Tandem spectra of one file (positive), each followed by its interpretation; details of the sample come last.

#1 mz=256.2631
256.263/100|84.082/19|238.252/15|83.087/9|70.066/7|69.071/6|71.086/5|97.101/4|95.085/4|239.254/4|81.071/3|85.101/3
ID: C16H34NO+; most likely C16H33NO as [M+H]+. No structure assigned. Eluted at 530 s.

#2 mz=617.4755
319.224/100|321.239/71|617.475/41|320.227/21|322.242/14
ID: C36H66NaO6+; most likely C36H66O6 as [M+Na]+. No structure assigned. Estimated probability 0.77. Eluted at 525 s.
Peak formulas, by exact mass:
319.224 C18H32NaO3+
321.239 C18H34NaO3+
617.475 precursor

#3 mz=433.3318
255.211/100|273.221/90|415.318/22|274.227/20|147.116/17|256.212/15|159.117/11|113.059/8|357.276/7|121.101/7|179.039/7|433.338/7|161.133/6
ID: Tentatively Barbourgenin, CC1C2C(CC3C4CCC5CC(O)CCC5(C)C4CCC32C)OC12CCC(CO)CO2 or a related isomer (C27H44O4, [M+H]+). Estimated probability 0.50. Eluted at 442 s.
Peak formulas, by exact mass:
113.059 C6H9O2+
121.101 C9H13+
147.116 C11H15+
159.117 C12H15+
161.133 C12H17+
255.211 C19H27+ (C8H18O4 lost)
273.221 C19H29O+ (C8H16O3 lost)

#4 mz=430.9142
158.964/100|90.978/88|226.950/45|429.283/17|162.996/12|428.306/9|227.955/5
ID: Likely salt cluster ion: C6H6O12Na7+. Estimated probability 0.84. Eluted at 639 s.

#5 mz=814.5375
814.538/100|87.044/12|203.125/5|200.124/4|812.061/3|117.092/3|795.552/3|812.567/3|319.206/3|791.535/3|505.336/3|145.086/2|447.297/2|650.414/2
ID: Low-mass fragments fit 145.086 C7H13O3+, 87.044 C4H7O2+. Eluted at 580 s.

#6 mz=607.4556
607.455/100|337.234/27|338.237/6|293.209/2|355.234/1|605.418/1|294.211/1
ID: Best ion formula, uncertain: C34H64NaO7+. Eluted at 458 s.
Peak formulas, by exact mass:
293.209 C16H30NaO3+
337.234 C18H34NaO4+
607.455 precursor

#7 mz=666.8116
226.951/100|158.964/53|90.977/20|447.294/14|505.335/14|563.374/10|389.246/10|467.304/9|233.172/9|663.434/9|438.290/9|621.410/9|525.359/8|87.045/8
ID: Reads as inorganic or metal-containing ion. Estimated probability 0.80. Eluted at 652 s.

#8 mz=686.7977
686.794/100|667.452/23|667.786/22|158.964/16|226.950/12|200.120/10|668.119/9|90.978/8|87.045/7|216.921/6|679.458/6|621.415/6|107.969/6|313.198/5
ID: Reads as inorganic or metal-containing ion. Estimated probability 0.80. Eluted at 669 s.

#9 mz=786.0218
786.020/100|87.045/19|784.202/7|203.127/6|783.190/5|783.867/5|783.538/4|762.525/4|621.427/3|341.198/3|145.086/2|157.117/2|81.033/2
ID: Low-mass fragments fit 145.086 C7H13O3+, 81.033 C5H5O+. Eluted at 572 s.

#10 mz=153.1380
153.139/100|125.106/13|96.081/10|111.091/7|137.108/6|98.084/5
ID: The ion is C9H17N2+. Estimated probability 1.00. Eluted at 595 s.
Peak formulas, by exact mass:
96.081 C6H10N+ (C3H7N lost)
111.091 C6H11N2+ (C3H6 lost)
137.108 C8H13N2+ (CH4 lost)
153.139 precursor

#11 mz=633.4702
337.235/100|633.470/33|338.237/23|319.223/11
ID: C36H66NaO7+; most likely C36H66O7 as [M+Na]+. No structure assigned. Estimated probability 0.71. Eluted at 488 s.
Chance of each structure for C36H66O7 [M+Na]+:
CCCCCC=CCC(O)C(O)CCCCCCCC(=O)OC(CCCCCCCC(=O)O)C(O)CC=CCCCCC (in silico), p=6%
CCCCCC=CCC(O)C(O)CCCCCCCC(=O)OC(CC=CCCCCC)C(O)CCCCCCCC(=O)O (in silico), p=3%
CCCCCCC(O)CC=CCCCCCCC(O)C(=O)OC(CCCCCCC=CCC(O)CCCCCC)C(=O)O (in silico), p=3%
something else, p=88%
Peak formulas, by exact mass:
319.223 C18H32NaO3+
337.235 C18H34NaO4+
633.470 precursor

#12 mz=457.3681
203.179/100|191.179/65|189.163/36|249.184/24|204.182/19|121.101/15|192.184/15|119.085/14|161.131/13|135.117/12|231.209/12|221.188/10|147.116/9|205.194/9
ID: Tentatively Oleanolic acid, CC1(C)CCC2(C(=O)O)CCC3(C)C(=CCC4C5(C)CCC(O)C(C)(C)C5CCC43C)C2C1 or a related isomer (C30H48O3, [M+H]+). Estimated probability 0.69. Eluted at 487 s.
Chance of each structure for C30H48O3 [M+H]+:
Oleanolic acid, CC1(C)CCC2(C(=O)O)CCC3(C)C(=CCC4C5(C)CCC(O)C(C)(C)C5CCC43C)C2C1, p=21%
Ursolic acid, CC1CCC2(C(=O)O)CCC3(C)C(=CCC4C5(C)CCC(O)C(C)(C)C5CCC43C)C2C1C, p=12%
Katonic acid, CC1(C(=O)O)CCC2(C)CCC3(C)C(=CCC4C5(C)CCC(O)C(C)(C)C5CCC43C)C2C1, p=7%
Ursolic acid (Malol), CC1CC(C(=O)O)C2CCC3(C)C(=CCC4C5(C)CCC(O)C(C)(C)C5CCC43C)C2C1C, p=5%
Oleanolic Acid (Caryophyllin), CC1(C)CC(C(=O)O)C2CCC3(C)C(=CCC4C5(C)CCC(O)C(C)(C)C5CCC43C)C2C1, p=5%
something else, p=50%
Peak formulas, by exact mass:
119.085 C9H11+
121.101 C9H13+
135.117 C10H15+
147.116 C11H15+
161.131 C12H17+
189.163 C14H21+
191.179 C14H23+
203.179 C15H23+
205.194 C15H25+
249.184 C16H25O2+

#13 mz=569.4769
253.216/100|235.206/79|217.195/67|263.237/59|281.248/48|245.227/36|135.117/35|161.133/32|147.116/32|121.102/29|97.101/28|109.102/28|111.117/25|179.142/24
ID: Ranked ion formulas (unconfirmed): C34H65O6+ (score 0.83, explains 88%). Top candidate: [M+H]+ of C34H64O6. Assuming C34H65O6+: fragments: 281.248 C18H33O2+, 263.237 C18H31O+, 253.216 C16H29O2+, 245.227 C18H29+, 235.206 C16H27O+, 217.195 C16H25+, 179.142 C12H19O+, 161.133 C12H17+, 147.116 C11H15+, 135.117 C10H15+, 121.102 C9H13+, 111.117 C8H15+, 109.102 C8H13+, 97.101 C7H13+. Eluted at 515 s.

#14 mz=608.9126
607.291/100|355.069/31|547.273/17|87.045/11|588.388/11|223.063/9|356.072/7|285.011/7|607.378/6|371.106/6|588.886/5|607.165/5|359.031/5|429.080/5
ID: Reads as siloxane background ion. A better scan would help confirm this. Estimated probability 0.93. Eluted at 535 s.

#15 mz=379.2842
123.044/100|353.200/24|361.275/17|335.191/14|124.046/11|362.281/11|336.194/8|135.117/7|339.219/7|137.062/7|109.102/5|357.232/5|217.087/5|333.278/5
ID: Ranked ion formulas (unconfirmed): C23H39O4+ (score 0.95, explains 45%). Assuming C23H39O4+: fragment formulas: 361.275 C23H37O3+, 333.278 C22H37O2+, 135.117 C10H15+, 123.044 C7H7O2+. Precursor loses H2O to 361.275. Eluted at 442 s.

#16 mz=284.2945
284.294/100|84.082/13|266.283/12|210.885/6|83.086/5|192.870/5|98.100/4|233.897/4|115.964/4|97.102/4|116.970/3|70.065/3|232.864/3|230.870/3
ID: C18H38NO+; most likely C18H37NO as [M+H]+. No structure assigned. Eluted at 551 s.

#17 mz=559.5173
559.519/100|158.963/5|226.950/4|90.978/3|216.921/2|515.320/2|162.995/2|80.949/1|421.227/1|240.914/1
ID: The ion is C34H68N2NaO2+. This ion alone may not settle the call. Eluted at 662 s.

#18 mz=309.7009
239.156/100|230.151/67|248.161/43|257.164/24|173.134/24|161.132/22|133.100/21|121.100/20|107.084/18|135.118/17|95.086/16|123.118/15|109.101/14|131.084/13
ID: Low-mass fragments fit 109.101 C8H13+, 95.086 C7H11+. Eluted at 468 s.

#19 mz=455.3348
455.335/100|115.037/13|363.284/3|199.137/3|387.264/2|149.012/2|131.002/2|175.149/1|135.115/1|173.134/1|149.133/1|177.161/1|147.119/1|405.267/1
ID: C24H48NaO6+; most likely C24H48O6 as [M+Na]+. No structure assigned. A better scan would help confirm this. Estimated probability 0.90. Eluted at 453 s.
Peak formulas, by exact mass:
115.037 C3H8NaO3+
149.133 C11H17+
175.149 C13H19+
455.335 precursor

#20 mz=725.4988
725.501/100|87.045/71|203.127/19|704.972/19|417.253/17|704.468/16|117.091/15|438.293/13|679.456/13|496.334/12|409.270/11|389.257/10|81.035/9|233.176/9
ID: Precursor loses C2H6O to 679.456. Low-mass fragments fit 117.091 C6H13O2+. Eluted at 558 s.

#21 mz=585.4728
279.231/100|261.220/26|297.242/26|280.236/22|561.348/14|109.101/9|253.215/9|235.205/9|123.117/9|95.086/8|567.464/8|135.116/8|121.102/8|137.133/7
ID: Best ion formula, uncertain: C34H65O7+. Eluted at 457 s.
Peak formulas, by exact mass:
109.101 C8H13+
121.102 C9H13+
123.117 C9H15+
135.116 C10H15+
137.133 C10H17+
235.205 C16H27O+
253.215 C16H29O2+
261.220 C18H29O+
279.231 C18H31O2+
297.242 C18H33O3+
567.464 C34H63O6+ (H2O lost)

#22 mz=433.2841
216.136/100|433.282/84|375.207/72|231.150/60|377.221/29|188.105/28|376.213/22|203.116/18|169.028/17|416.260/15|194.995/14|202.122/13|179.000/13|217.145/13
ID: Best ion formula, uncertain: C28H37N2O2+. The call may need more than this one scan. Eluted at 530 s.

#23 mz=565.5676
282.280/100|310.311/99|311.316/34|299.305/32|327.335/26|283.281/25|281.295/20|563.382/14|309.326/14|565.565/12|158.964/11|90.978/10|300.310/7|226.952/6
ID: Likely N-[2-(hexadecanoylamino)ethyl]octadecanamide, CCCCCCCCCCCCCCCCCC(=O)NCCNC(=O)CCCCCCCCCCCCCCC or a close isomer (C36H72N2O2, [M+H]+). Estimated probability 0.72. Eluted at 561 s.
Chance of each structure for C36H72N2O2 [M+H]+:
N-[2-(hexadecanoylamino)ethyl]octadecanamide, CCCCCCCCCCCCCCCCCC(=O)NCCNC(=O)CCCCCCCCCCCCCCC, p=72%
something else, p=28%
Peak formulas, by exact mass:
281.295 C18H37N2+
282.280 C18H36NO+
299.305 C18H39N2O+
309.326 C20H41N2+
310.311 C20H40NO+
565.565 precursor

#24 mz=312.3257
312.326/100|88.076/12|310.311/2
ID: C20H42NO+; most likely C20H41NO as [M+H]+. No structure assigned. Estimated probability 0.88. Eluted at 535 s.
Chance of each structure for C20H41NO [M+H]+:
4-hexadecylmorpholine, CCCCCCCCCCCCCCCCN1CCOCC1, p=20%
something else, p=80%
Peak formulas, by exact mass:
88.076 C4H10NO+
312.326 precursor

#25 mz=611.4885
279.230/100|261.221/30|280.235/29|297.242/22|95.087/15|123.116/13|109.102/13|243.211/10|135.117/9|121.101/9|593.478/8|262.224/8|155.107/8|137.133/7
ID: Best ion formula, uncertain: C36H67O7+. This ion alone may not settle the call. Estimated probability 0.61. Eluted at 489 s.
Peak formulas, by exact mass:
109.102 C8H13+
121.101 C9H13+
123.116 C9H15+
135.117 C10H15+
137.133 C10H17+
155.107 C9H15O2+
243.211 C18H27+
261.221 C18H29O+
279.230 C18H31O2+
297.242 C18H33O3+
593.478 C36H65O6+ (H2O lost)

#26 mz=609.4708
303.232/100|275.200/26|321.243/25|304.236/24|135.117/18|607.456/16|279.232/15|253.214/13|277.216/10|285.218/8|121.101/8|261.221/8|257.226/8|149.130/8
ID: Low-mass fragments fit 135.117 C10H15+, 121.101 C9H13+. Eluted at 517 s.

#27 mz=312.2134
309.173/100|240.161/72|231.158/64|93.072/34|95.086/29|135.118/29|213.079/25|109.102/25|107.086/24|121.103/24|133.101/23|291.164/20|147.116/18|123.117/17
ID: Low-mass fragments fit 107.086 C8H11+. Eluted at 456 s.

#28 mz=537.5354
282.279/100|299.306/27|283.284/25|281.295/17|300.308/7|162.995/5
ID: Tentatively N-[2-(hexadecanoylamino)ethyl]hexadecanamide, CCCCCCCCCCCCCCCC(=O)NCCNC(=O)CCCCCCCCCCCCCCC or a related isomer (C34H68N2O2, [M+H]+). Estimated probability 0.68. Eluted at 666 s.
Chance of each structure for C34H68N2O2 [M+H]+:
N-[2-(hexadecanoylamino)ethyl]hexadecanamide, CCCCCCCCCCCCCCCC(=O)NCCNC(=O)CCCCCCCCCCCCCCC, p=68%
something else, p=32%
Peak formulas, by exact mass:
281.295 C18H37N2+
282.279 C18H36NO+
299.306 C18H39N2O+

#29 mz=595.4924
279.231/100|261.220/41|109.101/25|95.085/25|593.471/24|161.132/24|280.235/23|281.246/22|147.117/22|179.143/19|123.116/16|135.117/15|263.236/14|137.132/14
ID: C36H67O6+; most likely C36H66O6 as [M+H]+. No structure assigned. Estimated probability 0.73. Eluted at 527 s.
Chance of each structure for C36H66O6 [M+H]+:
CCCCCCC(O)CC1OC1CCCCCCCC(=O)OC(CC=CCCCCCCCC(=O)O)CCCCCC, p=7%
something else, p=93%
Peak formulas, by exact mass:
95.085 C7H11+
109.101 C8H13+
123.116 C9H15+
135.117 C10H15+
137.132 C10H17+
147.117 C11H15+
161.132 C12H17+
179.143 C12H19O+
261.220 C18H29O+
263.236 C18H31O+
279.231 C18H31O2+

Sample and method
Organism or sample type: Mus musculus
Acquired on: maXis
Preparation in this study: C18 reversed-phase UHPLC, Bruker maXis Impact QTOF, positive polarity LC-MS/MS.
Sample: method: C18 reversed-phase UHPLC, positive mode, maXis Impact
Data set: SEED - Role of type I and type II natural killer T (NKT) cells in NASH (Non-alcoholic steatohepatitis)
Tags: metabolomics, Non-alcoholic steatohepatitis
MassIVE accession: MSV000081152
